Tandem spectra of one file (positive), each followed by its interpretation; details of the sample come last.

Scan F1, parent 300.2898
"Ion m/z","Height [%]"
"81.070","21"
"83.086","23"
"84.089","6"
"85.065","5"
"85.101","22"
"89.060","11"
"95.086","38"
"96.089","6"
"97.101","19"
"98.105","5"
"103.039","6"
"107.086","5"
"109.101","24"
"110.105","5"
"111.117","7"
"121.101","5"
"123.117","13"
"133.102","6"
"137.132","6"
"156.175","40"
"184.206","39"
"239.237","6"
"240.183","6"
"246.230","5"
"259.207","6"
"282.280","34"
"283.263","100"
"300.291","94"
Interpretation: Neutral losses: NH3 to 283.263, H2O to 282.280. Likely Palmitoylethanolamide, CCCCCCCCCCCCCCCC(=O)NCCO or a close isomer (C18H37NO2, [M+H]+). Estimated probability 0.87. Observed at 661 s.
Chance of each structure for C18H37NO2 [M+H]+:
  Palmitoylethanolamide, CCCCCCCCCCCCCCCC(=O)NCCO, p=46%
  2-aminoethyl hexadecanoate, CCCCCCCCCCCCCCCC(=O)OCCN, p=4%
  not listed, p=50%

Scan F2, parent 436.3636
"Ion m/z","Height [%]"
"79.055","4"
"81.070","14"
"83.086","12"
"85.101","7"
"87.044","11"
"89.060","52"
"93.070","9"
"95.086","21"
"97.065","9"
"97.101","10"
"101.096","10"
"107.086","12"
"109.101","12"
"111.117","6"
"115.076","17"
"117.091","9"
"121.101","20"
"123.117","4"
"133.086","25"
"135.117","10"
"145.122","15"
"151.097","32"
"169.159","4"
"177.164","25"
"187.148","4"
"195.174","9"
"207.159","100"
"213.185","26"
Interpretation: Fragments: 213.185 C13H25O2+, 207.159 C10H23O4+, 151.097 C6H15O4+. Ion formula probably C23H50NO6+. Class: Fatty Acyls. Estimated probability 0.57. Observed at 663 s.

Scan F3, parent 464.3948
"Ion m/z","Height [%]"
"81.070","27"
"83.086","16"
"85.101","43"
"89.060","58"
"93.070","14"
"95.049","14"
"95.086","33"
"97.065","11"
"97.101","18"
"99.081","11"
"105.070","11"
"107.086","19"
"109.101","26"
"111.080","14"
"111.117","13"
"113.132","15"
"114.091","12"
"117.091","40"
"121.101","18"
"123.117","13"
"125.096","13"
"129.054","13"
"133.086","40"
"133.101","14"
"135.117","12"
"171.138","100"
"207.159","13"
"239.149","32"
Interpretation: Ion formula probably C25H54NO6+. This ion alone may not settle the call. Estimated probability 0.81. Observed at 665 s.

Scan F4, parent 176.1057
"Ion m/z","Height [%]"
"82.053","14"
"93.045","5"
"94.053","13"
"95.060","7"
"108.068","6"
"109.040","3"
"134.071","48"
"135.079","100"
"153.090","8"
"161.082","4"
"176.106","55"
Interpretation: Low-mass fragments fit 134.071 C7H8N3+. Formula: undetermined. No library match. Observed at 673 s.

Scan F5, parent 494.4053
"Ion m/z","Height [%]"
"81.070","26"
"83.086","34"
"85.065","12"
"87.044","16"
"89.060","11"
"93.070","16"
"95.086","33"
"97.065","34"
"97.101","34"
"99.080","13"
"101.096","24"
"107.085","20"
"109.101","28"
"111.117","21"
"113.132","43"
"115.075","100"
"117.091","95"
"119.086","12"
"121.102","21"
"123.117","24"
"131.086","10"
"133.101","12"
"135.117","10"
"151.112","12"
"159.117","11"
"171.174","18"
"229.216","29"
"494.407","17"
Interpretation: C26H56NO7+; most likely C26H52O7 as [M+NH4]+. No structure assigned. Estimated probability 0.80. Observed at 674 s.

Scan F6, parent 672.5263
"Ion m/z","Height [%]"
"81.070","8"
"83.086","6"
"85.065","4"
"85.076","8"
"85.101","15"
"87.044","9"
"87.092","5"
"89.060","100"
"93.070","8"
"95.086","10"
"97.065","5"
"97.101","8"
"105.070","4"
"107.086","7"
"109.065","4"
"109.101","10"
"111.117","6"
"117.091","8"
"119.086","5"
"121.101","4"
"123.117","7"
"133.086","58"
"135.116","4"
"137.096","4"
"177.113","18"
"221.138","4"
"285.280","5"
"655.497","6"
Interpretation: Fragment formulas: 177.113 C8H17O4+, 133.086 C6H13O3+, 89.060 C4H9O2+. [M+NH4]+ of C34H70O11; a weak lead is CCCCCCCCCCCCCCOCCOCCOCCOCCOCCOCCOCCOCCOCCOCCO or something close to it. Class: Organooxygen compounds. Estimated probability 0.51. Observed at 679 s.
Chance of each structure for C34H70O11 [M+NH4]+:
  CCCCCCCCCCCCCCOCCOCCOCCOCCOCCOCCOCCOCCOCCOCCO, p=38%
  CCCCCCCCOCCOCCOCCOCCOCCOCCOCCOCCOCCOCCOCCCCCC, p=13%
  CCCCCCCOCCOCCOCCOCCOCCOCCOCCOCCOCCOCCOCCCCCCC, p=5%
  not listed, p=44%

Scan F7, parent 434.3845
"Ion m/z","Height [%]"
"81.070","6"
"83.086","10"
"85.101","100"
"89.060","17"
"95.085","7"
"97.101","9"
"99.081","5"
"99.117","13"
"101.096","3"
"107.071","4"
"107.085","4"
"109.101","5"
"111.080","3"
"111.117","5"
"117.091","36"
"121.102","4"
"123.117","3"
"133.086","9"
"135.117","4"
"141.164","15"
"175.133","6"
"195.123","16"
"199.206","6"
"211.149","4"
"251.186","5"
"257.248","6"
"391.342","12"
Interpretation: Ion formula probably C24H52NO5+. Estimated probability 0.59. Observed at 679 s.
Chance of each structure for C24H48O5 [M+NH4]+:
  2-[2-(2-hydroxyethoxy)ethoxy]ethyl octadecanoate, CCCCCCCCCCCCCCCCCC(=O)OCCOCCOCCO, p=20%
  not listed, p=80%

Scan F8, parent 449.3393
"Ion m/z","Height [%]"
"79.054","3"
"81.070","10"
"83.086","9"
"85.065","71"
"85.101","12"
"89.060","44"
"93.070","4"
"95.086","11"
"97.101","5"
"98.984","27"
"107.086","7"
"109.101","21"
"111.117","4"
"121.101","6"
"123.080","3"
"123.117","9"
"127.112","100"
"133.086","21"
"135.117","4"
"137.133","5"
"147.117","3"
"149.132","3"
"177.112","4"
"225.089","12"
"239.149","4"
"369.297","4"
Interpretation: Low-mass fragments fit 127.112 C8H15O+, 89.060 C4H9O2+, 85.065 C5H9O+. Commonly read as 89.060 (polyethylene glycol unit), though other structures fit. Ranked ion formulas (unconfirmed): C24H50O5P+ (97% of fragment height). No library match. Observed at 696 s.

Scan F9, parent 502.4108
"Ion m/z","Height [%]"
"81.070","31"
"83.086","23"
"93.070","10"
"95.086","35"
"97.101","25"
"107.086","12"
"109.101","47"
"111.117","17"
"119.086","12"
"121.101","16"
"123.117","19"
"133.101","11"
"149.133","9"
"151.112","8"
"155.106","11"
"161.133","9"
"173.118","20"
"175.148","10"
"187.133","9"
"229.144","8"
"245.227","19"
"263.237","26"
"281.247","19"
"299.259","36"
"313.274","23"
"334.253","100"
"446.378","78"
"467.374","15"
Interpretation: Neutral losses: H2O + NH3 to 467.374. C28H56NO6+; most likely C28H52O6 as [M+NH4]+. No structure assigned. This scan alone may not settle the call. Estimated probability 0.89. Observed at 701 s.

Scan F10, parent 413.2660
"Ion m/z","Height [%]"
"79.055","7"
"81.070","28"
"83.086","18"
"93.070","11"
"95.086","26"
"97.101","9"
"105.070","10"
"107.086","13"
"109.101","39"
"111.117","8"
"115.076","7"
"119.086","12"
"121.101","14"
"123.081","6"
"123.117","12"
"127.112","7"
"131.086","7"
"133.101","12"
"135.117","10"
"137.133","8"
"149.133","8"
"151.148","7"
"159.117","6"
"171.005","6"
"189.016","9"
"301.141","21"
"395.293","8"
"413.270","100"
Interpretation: Low-mass fragments fit 109.101 C8H13+, 95.086 C7H11+, 81.070 C6H9+. Ranked ion formulas (unconfirmed): C19H42O7P+ (92% of fragment height). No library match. Observed at 713 s.

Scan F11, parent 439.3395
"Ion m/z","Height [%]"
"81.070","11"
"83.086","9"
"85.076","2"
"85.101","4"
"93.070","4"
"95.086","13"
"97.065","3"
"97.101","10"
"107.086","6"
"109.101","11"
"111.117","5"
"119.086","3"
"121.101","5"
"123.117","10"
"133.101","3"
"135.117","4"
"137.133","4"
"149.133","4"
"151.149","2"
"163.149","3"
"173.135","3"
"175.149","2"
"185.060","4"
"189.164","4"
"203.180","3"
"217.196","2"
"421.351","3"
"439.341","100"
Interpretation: Low-mass fragments fit 109.101 C8H13+, 95.086 C7H11+, 81.070 C6H9+. Ranked ion formulas (unconfirmed): C30H47S+ (88% of fragment height); C22H43N6O3+ (96% of fragment height). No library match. Observed at 720 s.

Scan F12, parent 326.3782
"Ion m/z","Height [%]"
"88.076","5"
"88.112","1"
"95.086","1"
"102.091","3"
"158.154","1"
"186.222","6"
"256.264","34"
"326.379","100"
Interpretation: Ion formula probably C22H48N+. This spectrum alone may not be enough to confirm it. Observed at 721 s.

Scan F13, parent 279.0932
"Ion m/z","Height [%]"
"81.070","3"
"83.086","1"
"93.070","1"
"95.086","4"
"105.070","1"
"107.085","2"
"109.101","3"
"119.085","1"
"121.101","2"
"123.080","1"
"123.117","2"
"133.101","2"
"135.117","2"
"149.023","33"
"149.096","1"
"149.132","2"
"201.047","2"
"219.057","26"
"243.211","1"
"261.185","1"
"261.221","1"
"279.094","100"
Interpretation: Ion formula probably C18H16OP+. Observed at 731 s.

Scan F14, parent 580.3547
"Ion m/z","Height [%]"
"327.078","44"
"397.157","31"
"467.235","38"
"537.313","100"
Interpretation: Ranked ion formulas (unconfirmed): C35H51NO4P+ (100% of fragment height). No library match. Observed at 747 s.

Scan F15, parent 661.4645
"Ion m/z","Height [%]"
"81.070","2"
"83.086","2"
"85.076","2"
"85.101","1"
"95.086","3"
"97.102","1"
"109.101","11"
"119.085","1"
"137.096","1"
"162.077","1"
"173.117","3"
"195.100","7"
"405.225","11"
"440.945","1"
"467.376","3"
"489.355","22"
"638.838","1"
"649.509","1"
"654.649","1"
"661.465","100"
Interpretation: Ion formula probably C37H66NaO8+. Observed at 753 s.

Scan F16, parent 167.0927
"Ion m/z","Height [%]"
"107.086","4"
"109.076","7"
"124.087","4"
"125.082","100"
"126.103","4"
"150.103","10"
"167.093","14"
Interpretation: Neutral losses: C2H2O to 125.082. Assigned ions: 125.082 C5H9N4+, 109.076 C6H9N2+. C7H11N4O+; most likely C7H10N4O as [M+H]+. No structure assigned. Class: Organonitrogen compounds. Estimated probability 0.90. Observed at 757 s.
Chance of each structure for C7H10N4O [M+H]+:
  CC(=O)Nc1nc(C)nc(C)n1 (in silico), p=9%
  CC(=O)Nc1nnc(C)c(C)n1 (in silico), p=5%
  N-(4-amino-2-methylpyrimidin-5-yl)acetamide, CC(=O)Nc1cnc(C)nc1N, p=4%
  not listed, p=82%

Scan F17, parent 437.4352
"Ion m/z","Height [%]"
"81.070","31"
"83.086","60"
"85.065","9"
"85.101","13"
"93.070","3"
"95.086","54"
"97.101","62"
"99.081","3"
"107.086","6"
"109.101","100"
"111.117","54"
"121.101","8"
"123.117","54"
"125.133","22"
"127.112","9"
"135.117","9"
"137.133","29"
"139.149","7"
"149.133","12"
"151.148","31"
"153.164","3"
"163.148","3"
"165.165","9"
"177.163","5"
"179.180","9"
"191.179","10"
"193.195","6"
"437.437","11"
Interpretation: C29H57O2+; most likely C29H56O2 as [M+H]+. No structure assigned. Estimated probability 0.84. Observed at 768 s.

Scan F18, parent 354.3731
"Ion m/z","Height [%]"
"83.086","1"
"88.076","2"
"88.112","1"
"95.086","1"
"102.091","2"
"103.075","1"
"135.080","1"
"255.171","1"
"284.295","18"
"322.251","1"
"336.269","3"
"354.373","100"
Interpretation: Assigned ions: 284.295 C18H38NO+, 102.091 C5H12NO+, 88.076 C4H10NO+. C23H48NO+; most likely C23H47NO as [M+H]+. No structure assigned. Class: Fatty Acyls. Estimated probability 0.94. Observed at 772 s.
Chance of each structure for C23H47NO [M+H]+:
  amylamine-C18:0, CCCCCCCCCCCCCCCCCC(=O)NCCCCC, p=23%
  N-(3-methylbutyl)octadecanamide, CCCCCCCCCCCCCCCCCC(=O)NCCC(C)C, p=13%
  CCCCCCCCCCCCCCCCCC(=O)NCC(C)CC (in silico), p=9%
  not listed, p=55%

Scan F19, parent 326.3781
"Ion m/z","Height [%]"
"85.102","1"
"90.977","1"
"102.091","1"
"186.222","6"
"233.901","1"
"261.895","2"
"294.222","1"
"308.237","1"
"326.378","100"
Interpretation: Fragments: 186.222 C12H28N+, 85.102 C6H13+. The ion is C22H48N+. Observed at 773 s.

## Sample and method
Source given for the study: environmental samples
Instrument: Q Exactive
Material: aerosol filter extract
Project: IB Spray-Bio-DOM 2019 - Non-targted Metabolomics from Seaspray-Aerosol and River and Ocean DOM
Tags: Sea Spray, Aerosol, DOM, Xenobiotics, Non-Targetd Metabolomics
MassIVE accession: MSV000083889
